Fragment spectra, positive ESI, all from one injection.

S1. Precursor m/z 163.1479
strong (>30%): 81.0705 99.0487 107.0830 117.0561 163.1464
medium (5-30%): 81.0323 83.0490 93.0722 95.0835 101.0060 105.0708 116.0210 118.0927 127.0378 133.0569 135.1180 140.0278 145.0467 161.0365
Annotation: By mass alone: 81.0705 C6H9+. Retention time: 4.0 min.

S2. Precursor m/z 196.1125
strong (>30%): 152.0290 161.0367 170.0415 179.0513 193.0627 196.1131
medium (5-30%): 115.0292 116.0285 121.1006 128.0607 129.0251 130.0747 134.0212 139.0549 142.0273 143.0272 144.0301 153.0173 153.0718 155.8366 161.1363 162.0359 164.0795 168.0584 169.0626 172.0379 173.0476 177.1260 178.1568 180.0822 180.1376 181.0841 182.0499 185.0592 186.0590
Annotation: The ion is C14H14N+. This scan alone may not settle the call. Much of the strong signal is not assigned to this ion. Retention time: 4.0 min.

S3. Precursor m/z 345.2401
strong (>30%): 81.0305 [C3H6NaO+] 125.0569 [C5H10NaO2+] 243.1726 [C15H24NaO+] 345.2411
medium (5-30%): 81.0697 [C6H9+] 93.0651 95.0827 109.1012 [C8H13+] 143.0673 [C5H12NaO3+] 208.9675 244.1708 245.1790 261.1807 339.1059 343.2341
weak (<5%): 107.0867 119.0874 131.0847 [C10H11+] 141.0646 149.0983 149.1325 [C11H17+] 161.1387 163.1510 164.0617 191.0221 196.1733 211.1452 214.0574 214.0937 227.0730 236.0887 255.1090 259.0960 291.0706 301.0724 313.0501
Annotation: C20H34NaO3+; most likely C20H34O3 as [M+Na]+. No structure assigned. Retention time: 4.0 min.
Chance of each structure for C20H34O3 [M+Na]+: CC(C)CC(=O)OC1CC2(C)OC(C)(C)C1CC1C(C)CCC12: 0.11; CC1=CCC2(C)CCC(O)(C(C)C)C2C(OC(=O)CC(C)C)C1: 0.05; CCC(C)C(=O)OC(C)(C)C12CC3CC(C1)C(C(C)(C)O)(C3)C2: 0.04; something else: 0.80

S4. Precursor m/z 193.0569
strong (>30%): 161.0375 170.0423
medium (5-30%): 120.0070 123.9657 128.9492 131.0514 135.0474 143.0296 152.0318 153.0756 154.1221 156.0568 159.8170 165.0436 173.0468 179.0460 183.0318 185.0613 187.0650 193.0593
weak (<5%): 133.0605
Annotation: Probably not a sample metabolite as such: calcium adduct ion, CaC6H17O2S+. Retention time: 4.0 min.

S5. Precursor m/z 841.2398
strong (>30%): 391.1025 [C19H19O9+]
medium (5-30%): 127.0393 [C6H7O3+] 145.0493 [C6H9O4+] 333.0610 [C16H13O8+] 361.0576 392.1039 838.4914 839.4980
weak (<5%): 85.0294 [C4H5O2+] 103.0389 [C4H7O3+] 177.0539 187.0616 271.0783 289.0905 343.0439 [C17H11O8+] 376.0781 810.5046 841.2408 [C37H45O22+ precursor]
Annotation: C37H45O22+; most likely C37H44O22 as [M+H]+. No structure assigned. Retention time: 4.1 min.

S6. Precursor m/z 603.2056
strong (>30%): 603.2036
medium (5-30%): 81.0307 [C3H6NaO+] 243.0444 243.1714 [C15H24NaO+] 281.0854 287.0301 345.2409 346.2343 349.1394 [C20H22NaO4+] 355.1598 [C14H27O10+] 397.1858 [C20H29O8+] 441.1719 [C19H30NaO10+] 517.2088 [C27H33O10+ (CH3NaO3 lost)] 559.2228 560.2244
weak (<5%): 81.0656 125.0575 [C5H10NaO2+] 135.1169 [C10H15+] 137.0591 [C8H9O2+] 151.1087 [C8H16NaO+] 154.1294 167.0707 [C9H11O3+] 183.0977 244.1739 264.0753 [C15H13NaO3+•] 271.0413 [C9H12NaO8+] 283.1176 [C14H19O6+] 288.0355 289.0471 [C16H10NaO4+] 301.0699 [C16H13O6+] 341.1159 374.1606 386.1267 398.1738 [C23H26O6+•] 442.1646 559.2751
Annotation: C28H36NaO13+; most likely C28H36O13 as [M+Na]+. No structure assigned. This scan alone may not settle the call. Retention time: 4.1 min.

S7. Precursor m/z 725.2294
strong (>30%): 389.0874 [C19H17O9+] 419.1350 [C21H23O9+]
medium (5-30%): 328.0560 361.0936 390.0868 404.1102 [C20H20O9+•] 420.1367 421.1393 725.2254 [C33H41O18+ precursor]
weak (<5%): 165.0558 207.0641 331.0451 [C16H11O8+] 346.0711 371.0789
Annotation: [M+H]+ of C33H40O18; a weak lead is Natsudaidain 3-(4-O-3-hydroxy-3-methylglutaroylglucoside), COc1ccc(-c2oc3c(OC)c(OC)c(OC)c(OC)c3c(=O)c2OC2OC(CO)C(OC(=O)CC(C)(O)CC(=O)O)C(O)C2O)cc1OC or something close to it. Class: Flavonoids. Retention time: 4.1 min.
Chance of each structure for C33H40O18 [M+H]+: Natsudaidain 3-(4-O-3-hydroxy-3-methylglutaroylglucoside), COc1ccc(-c2oc3c(OC)c(OC)c(OC)c(OC)c3c(=O)c2OC2OC(CO)C(OC(=O)CC(C)(O)CC(=O)O)C(O)C2O)cc1OC: 0.43; COc1ccc(-c2oc3c(OC)c(OC)c(OC)c(OC)c3c(=O)c2OC2OC(COC(=O)CC(C)(O)CC(=O)O)C(O)C(O)C2O)cc1OC: 0.36; something else: 0.21

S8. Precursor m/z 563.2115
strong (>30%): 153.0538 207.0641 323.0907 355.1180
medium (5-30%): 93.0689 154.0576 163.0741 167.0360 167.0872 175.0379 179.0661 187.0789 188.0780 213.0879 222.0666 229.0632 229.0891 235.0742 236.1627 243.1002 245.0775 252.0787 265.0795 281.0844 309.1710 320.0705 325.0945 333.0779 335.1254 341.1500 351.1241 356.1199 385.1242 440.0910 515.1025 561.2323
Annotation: The ion is C28H35O12+. This ion alone may not settle the call. Retention time: 4.1 min.

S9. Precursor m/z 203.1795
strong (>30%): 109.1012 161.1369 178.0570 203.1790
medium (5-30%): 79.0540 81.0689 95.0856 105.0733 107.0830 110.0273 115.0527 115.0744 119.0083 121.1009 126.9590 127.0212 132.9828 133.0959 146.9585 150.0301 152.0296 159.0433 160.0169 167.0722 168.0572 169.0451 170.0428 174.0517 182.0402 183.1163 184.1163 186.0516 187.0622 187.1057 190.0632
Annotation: Ion formula probably C15H23+. Much of the strong signal is not assigned to this ion. Retention time: 4.1 min.

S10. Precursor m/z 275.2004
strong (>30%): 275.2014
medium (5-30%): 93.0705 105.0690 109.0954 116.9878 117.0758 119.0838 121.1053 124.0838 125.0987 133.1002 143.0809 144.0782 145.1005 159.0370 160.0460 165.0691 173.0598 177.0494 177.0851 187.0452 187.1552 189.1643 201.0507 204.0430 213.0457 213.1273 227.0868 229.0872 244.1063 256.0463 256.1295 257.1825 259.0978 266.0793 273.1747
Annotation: Ion formula probably C18H27O2+. Much of the strong signal is not assigned to this ion. Retention time: 4.1 min.

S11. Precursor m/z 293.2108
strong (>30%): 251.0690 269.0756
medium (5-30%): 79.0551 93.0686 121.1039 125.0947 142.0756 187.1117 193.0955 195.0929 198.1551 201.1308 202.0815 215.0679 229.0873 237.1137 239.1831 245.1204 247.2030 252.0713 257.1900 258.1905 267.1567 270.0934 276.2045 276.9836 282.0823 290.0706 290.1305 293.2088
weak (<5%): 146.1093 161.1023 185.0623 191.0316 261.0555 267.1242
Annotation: Ion formula probably C18H29O3+. Much of the strong signal is not assigned to this ion. Retention time: 4.1 min.

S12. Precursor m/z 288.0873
strong (>30%): 273.0632 [C14H11NO5+•] 288.0880 [C15H14NO5+ precursor]
medium (5-30%): 216.0673 229.0851 [C14H13O3+ (CHNO2 lost)] 230.0453 [C12H8NO4+ (C3H6O lost)] 245.0664 274.0652 275.0741
weak (<5%): 184.0406 230.0900 266.0736
Annotation: C15H14NO5+; most likely C15H13NO5 as [M+H]+. No structure assigned. This scan alone may not settle the call. Retention time: 4.1 min.
Chance of each structure for C15H13NO5 [M+H]+: Citrusinine II, COc1c(O)cc(O)c2c(=O)c3cccc(O)c3n(C)c12: 0.34; Grandisine III, COc1c(O)ccc2c(=O)c3c(O)cc(O)cc3n(C)c12: 0.07; 1,6-dihydroxy-3,5-dimethoxy-10H-acridin-9-one, COc1cc(O)c2c(=O)c3ccc(O)c(OC)c3[nH]c2c1: 0.05; something else: 0.54

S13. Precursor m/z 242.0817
strong (>30%): 189.0553 [C11H9O3+ (C3H3N lost)] 242.0811 [C14H12NO3+ precursor]
medium (5-30%): 131.0491 [C9H7O+] 159.0444 [C10H7O2+ (C4H5NO lost)] 173.0582 175.0392 [C10H7O3+ (C4H5N lost)] 187.0384 [C11H7O3+ (C3H5N lost)] 200.0720 201.0520 227.0580 [C13H9NO3+•]
weak (<5%): 117.0713 128.0659 129.0713 143.0495 [C10H7O+ (C4H5NO2 lost)] 147.0431 149.0635 154.0775 155.0596 157.0658 168.0835 170.0606 [C11H8NO+ (C3H4O2 lost)] 174.0916 177.0542 [C10H9O3+ (C4H3N lost)] 183.0756 185.0566 190.0575 196.0709 199.0627 [C12H9NO2+•] 201.0914 203.0713 210.0655 211.0737 212.0842 213.0540 [C13H9O3+ (CH3N lost)] 215.0706 228.0630
Annotation: C14H12NO3+; most likely C14H11NO3 as [M+H]+. No structure assigned. Retention time: 4.2 min.

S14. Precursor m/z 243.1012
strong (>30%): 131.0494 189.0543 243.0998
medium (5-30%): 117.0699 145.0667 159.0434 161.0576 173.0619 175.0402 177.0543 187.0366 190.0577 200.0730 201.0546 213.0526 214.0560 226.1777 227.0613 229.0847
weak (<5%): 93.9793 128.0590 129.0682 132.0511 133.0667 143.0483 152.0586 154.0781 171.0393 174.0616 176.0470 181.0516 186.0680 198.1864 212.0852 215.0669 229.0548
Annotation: Precursor loses C3H6 to 201.0546. By mass alone: 117.0699 C9H9+. Retention time: 4.3 min.

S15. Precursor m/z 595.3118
strong (>30%): 86.0955 [C5H12N+] 128.1073 [C7H14NO+] 146.0598 [C9H8NO+] 259.1449 [C15H19N2O2+] 440.2160 [C24H30N3O5+] 595.3119 [C32H43N4O7+ precursor]
medium (5-30%): 118.0670 119.0712 [C5H11O3+] 120.0794 136.0745 147.0659 156.0982 177.0517 182.0862 203.1539 [C13H19N2+] 223.0777 231.1523 236.1109 242.1211 260.1489 265.0829 [C12H13N2O5+] 266.0902 270.1142 275.1353 [C10H19N4O5+] 275.1706 [C11H23N4O4+] 282.1106 295.1652 [C15H23N2O4+] 300.1414 301.1551 [C17H21N2O3+] 349.1419 350.1386 [C21H20NO4+] 383.1923 [C17H27N4O6+] 386.2410 [C19H34N2O6+•] 412.2270 [C28H30NO2+] 414.2385 [C23H32N3O4+] 441.2201
Annotation: Ion formula probably C32H43N4O7+. Retention time: 4.3 min.

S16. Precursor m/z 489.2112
strong (>30%): 161.0612 259.0960 [C15H15O4+] 489.2131 [C26H33O9+ precursor]
medium (5-30%): 95.0119 [C5H3O2+] 149.0594 [C9H9O2+] 159.0756 162.0628 175.0749 [C11H11O2+] 177.0523 185.0956 [C13H13O+] 205.0492 [C11H9O4+] 211.1110 [C15H15O+] 213.0992 229.0499 [C13H9O4+] 229.0863 [C14H13O3+] 230.0884 243.1018 [C15H15O3+] 245.1200 260.1003 263.1055 [C18H15O2+] 265.0833 291.1398 337.1765 351.1572 367.1456 369.1646 386.1104 409.1940 425.1956 [C25H29O6+ (CH2O2 + H2O lost)] 427.2077 428.2153 435.1841 443.2010 445.2167 453.1965 471.2062
Annotation: The ion is C26H33O9+. This scan alone may not settle the call. Retention time: 4.3 min.
Chance of each structure for C26H32O9 [M+H]+: isolimonoic acid, CC1(C)OCC2(C(O)CC(=O)O)C1CC(=O)C1(C)C2CCC2(C)C(c3ccoc3)OC(=O)C3OC321: 0.09; CC1(C)OC(=O)CC(O)C2(C)C1CC(=O)C1(C)C2C(O)CC2(C)C(c3ccoc3)OC(=O)C3OC321: 0.07; Limonoate A-ring-lactone, CC1(C)OC2CC(=O)OCC23C1CC(=O)C1(C)C3CCC(C)(C(O)c2ccoc2)C12OC2C(=O)O: 0.05; Ichangin, CC(C)(O)C1CC(=O)C2(C)C(CCC3(C)C(c4ccoc4)OC(=O)C4OC432)C12COC(=O)CC2O: 0.04; something else: 0.75

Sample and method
Sample origin: Citrus sinensis
Acquired on: maXis 4G
Preparation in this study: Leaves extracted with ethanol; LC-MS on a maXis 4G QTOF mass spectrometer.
Sample: material: leaf; method: maXis 4G LC-MS; extract: ethanol
Study: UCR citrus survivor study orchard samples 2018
